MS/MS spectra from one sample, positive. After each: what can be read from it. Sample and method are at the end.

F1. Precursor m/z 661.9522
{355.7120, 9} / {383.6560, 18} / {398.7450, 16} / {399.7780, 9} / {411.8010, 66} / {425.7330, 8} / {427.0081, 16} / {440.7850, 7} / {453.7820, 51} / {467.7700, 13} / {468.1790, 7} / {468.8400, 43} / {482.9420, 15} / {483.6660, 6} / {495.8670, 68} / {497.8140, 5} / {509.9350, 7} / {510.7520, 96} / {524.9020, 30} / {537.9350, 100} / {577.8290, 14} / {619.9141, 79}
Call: Reads as inorganic or metal-containing ion. Estimated probability 0.65. RT 40.1 min.

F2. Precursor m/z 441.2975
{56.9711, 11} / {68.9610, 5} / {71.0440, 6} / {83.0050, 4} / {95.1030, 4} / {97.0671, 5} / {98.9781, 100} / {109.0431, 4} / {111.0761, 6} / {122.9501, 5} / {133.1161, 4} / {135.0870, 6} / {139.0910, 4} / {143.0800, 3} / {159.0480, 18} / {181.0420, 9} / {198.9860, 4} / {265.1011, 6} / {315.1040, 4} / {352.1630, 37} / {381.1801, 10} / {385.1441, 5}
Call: Best ion formula, uncertain: C26H42NaO4+. This ion alone may not settle the call. Much of the strong signal is not assigned to this ion. RT 40.1 min.

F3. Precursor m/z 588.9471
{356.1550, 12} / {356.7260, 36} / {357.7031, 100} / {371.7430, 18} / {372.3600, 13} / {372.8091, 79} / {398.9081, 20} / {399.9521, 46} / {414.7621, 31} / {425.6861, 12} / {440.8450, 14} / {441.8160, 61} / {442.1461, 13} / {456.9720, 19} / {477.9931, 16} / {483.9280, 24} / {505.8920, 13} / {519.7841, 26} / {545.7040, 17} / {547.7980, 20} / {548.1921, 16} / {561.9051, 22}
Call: Reads as inorganic or metal-containing ion. Estimated probability 0.65. RT 40.1 min.

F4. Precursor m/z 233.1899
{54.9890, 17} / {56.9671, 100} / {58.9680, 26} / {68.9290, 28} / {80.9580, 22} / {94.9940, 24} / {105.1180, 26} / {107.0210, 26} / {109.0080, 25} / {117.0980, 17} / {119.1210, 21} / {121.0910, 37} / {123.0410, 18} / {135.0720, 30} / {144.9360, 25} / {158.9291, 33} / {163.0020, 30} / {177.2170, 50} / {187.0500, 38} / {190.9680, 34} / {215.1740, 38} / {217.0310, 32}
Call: Best ion formula, uncertain: C16H25O+. Much of the strong signal is not assigned to this ion. RT 40.1 min.

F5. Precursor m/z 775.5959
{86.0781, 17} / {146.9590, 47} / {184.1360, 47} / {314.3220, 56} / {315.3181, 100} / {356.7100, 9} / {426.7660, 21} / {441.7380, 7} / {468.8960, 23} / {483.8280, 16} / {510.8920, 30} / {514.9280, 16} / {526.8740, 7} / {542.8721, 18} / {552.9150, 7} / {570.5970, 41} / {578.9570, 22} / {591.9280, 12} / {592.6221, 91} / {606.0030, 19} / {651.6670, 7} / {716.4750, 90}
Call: Best ion formula, uncertain: C42H84N2O8P+. RT 40.1 min.

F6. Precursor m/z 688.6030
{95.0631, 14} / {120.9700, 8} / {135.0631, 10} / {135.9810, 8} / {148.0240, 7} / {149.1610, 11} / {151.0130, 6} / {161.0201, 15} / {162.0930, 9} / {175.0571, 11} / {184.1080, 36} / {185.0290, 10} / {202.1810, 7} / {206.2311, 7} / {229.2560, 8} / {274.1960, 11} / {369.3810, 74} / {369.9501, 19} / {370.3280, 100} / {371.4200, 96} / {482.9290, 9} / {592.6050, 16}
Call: The ion is C47H78NO2+. This scan alone may not settle the call. Much of the strong signal is not assigned to this ion. RT 40.1 min.

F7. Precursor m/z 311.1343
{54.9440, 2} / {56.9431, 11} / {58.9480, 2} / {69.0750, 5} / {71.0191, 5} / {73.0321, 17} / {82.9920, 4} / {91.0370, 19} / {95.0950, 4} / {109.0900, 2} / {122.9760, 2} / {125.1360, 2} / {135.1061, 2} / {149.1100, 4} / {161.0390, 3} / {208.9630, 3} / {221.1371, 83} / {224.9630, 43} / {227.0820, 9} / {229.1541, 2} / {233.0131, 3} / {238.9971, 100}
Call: Reads as siloxane background ion. This scan alone may not settle the call. Estimated probability 0.93. RT 40.1 min.

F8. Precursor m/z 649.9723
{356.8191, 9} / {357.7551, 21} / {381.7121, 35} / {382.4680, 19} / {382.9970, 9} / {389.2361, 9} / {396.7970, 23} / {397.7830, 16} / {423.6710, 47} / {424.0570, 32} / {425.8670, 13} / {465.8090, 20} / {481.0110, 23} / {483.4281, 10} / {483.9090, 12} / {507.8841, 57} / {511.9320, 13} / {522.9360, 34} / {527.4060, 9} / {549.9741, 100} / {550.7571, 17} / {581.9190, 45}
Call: Reads as inorganic or metal-containing ion. Estimated probability 0.65. RT 40.1 min.

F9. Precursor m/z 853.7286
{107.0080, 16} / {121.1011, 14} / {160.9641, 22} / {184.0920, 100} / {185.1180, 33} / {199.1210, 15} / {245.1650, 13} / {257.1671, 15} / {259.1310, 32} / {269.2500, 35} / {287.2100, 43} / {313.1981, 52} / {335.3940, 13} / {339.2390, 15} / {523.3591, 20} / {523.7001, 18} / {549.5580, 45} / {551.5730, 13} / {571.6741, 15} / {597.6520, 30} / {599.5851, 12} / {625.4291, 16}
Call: Best ion formula, uncertain: C55H97O6+. RT 40.1 min.

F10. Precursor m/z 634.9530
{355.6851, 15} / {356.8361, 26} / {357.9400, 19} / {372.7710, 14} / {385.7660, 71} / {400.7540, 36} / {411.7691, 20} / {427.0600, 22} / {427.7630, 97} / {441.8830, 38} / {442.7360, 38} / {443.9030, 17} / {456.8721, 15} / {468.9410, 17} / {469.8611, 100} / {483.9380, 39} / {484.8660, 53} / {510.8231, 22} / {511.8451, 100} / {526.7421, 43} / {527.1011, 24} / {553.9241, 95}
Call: Reads as inorganic or metal-containing ion. Estimated probability 0.65. RT 40.1 min.

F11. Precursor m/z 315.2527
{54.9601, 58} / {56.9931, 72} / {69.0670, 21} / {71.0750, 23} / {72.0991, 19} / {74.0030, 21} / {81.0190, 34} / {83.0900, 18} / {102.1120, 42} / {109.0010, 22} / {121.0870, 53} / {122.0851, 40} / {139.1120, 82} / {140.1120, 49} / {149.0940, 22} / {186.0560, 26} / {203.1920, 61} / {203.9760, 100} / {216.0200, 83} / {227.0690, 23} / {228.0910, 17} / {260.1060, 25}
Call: Best ion formula, uncertain: C18H35O4+. Much of the strong signal is not assigned to this ion. RT 40.1 min.

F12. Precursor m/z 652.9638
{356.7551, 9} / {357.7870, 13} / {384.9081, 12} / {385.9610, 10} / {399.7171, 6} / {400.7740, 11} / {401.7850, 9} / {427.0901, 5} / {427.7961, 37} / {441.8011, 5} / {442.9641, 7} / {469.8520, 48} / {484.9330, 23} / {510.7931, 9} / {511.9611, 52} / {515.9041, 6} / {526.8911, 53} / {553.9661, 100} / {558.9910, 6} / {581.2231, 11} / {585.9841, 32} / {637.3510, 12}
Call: Reads as inorganic or metal-containing ion. Estimated probability 0.65. RT 40.1 min.

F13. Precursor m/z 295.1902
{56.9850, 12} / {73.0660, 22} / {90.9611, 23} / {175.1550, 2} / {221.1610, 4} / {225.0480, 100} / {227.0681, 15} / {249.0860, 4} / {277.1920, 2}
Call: Best ion formula, uncertain: C17H27O4+. This scan alone may not settle the call. Much of the strong signal is not assigned to this ion. RT 40.1 min.

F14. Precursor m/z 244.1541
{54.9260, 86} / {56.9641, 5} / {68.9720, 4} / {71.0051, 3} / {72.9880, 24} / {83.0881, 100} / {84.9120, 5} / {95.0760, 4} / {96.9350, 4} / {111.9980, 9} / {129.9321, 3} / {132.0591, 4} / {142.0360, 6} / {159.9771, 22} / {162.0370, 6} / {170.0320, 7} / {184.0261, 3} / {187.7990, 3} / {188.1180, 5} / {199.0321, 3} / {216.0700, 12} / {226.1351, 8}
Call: Best ion formula, uncertain: C12H22NO4+. Much of the strong signal is not assigned to this ion. RT 40.1 min.

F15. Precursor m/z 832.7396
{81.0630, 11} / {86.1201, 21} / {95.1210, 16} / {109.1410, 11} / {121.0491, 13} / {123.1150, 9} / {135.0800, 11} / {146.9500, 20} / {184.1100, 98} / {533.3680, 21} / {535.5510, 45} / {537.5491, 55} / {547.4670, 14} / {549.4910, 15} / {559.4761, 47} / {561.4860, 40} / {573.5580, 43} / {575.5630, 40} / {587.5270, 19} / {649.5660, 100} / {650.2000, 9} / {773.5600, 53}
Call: The ion is C52H98NO6+. RT 40.1 min.

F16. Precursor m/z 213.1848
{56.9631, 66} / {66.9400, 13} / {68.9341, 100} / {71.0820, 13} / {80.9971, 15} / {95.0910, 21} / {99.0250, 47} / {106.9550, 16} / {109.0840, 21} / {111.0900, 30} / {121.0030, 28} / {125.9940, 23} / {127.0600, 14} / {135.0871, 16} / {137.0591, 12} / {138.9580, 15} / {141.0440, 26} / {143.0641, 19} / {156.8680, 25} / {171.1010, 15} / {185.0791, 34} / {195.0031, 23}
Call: No confident formula. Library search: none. RT 40.1 min.

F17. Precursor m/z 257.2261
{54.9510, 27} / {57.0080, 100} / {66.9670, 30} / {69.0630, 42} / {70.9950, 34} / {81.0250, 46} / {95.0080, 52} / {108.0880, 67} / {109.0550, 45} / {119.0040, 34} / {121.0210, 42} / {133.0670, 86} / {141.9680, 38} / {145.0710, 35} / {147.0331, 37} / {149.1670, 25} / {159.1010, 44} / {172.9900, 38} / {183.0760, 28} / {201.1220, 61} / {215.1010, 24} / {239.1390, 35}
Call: No confident formula. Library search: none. RT 40.1 min.

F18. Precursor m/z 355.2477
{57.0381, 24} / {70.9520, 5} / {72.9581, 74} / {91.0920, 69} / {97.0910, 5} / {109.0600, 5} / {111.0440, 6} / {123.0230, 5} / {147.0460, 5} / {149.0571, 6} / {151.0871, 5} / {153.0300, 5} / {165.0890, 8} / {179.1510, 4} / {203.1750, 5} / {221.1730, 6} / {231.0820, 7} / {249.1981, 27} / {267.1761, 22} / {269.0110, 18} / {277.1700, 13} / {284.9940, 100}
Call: Best ion formula, uncertain: C20H35O5+. This ion alone may not settle the call. Much of the strong signal is not assigned to this ion. RT 40.1 min.

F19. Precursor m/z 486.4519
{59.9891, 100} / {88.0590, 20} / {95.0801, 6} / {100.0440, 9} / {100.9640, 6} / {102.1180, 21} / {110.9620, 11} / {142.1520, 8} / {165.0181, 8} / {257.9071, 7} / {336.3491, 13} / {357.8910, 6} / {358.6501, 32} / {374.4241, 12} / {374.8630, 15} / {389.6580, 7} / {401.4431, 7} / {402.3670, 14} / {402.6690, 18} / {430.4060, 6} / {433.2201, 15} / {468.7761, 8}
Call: Best ion formula, uncertain: C29H60NO4+. Much of the strong signal is not assigned to this ion. RT 40.1 min.

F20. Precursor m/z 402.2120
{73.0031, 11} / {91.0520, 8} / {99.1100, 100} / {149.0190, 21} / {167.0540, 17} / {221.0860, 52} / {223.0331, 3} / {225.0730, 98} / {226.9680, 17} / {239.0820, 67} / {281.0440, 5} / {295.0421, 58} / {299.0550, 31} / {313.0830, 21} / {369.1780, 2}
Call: Reads as siloxane background ion. This scan alone may not settle the call. Estimated probability 0.93. RT 40.1 min.

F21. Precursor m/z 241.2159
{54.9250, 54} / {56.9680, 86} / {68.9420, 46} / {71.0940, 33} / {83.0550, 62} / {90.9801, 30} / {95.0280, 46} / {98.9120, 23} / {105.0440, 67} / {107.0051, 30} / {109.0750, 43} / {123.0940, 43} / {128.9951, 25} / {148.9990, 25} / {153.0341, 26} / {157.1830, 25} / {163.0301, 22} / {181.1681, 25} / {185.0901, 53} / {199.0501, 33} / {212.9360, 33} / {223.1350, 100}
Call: No confident formula. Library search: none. RT 40.1 min.

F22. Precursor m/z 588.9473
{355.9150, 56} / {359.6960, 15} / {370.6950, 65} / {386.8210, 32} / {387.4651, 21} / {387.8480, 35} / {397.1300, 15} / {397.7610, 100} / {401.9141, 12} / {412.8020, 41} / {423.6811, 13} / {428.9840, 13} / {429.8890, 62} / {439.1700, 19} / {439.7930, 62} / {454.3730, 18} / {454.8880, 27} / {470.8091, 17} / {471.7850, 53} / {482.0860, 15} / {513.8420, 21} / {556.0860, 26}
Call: Reads as inorganic or metal-containing ion. Estimated probability 0.65. RT 40.1 min.

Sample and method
Source: Homo sapiens
Acquired on: Orbitrap Eclipse
Preparation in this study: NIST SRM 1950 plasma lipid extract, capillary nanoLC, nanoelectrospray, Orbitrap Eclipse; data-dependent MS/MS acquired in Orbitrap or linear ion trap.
Method: MS/MS in quadrupole linear ion trap
Material: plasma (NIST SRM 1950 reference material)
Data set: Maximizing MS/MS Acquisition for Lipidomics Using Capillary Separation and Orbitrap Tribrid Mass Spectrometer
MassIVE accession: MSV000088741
